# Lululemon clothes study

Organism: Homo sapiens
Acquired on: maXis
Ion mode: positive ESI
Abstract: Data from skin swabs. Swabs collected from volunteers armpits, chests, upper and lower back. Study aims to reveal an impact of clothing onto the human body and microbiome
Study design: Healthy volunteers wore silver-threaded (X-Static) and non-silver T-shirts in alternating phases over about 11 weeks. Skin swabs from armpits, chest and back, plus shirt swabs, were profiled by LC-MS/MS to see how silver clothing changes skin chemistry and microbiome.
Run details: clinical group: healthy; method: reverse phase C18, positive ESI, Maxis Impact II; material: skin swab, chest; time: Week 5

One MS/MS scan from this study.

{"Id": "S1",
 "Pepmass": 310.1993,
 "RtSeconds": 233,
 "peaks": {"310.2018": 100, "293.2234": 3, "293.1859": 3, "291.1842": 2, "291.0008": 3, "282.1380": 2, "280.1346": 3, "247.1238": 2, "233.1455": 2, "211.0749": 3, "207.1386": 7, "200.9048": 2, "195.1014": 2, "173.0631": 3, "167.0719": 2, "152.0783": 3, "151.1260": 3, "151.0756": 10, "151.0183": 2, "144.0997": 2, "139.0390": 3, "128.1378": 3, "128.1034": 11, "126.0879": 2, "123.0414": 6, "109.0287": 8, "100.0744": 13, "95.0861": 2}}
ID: Best ion formula, uncertain: C17H28NO4+.
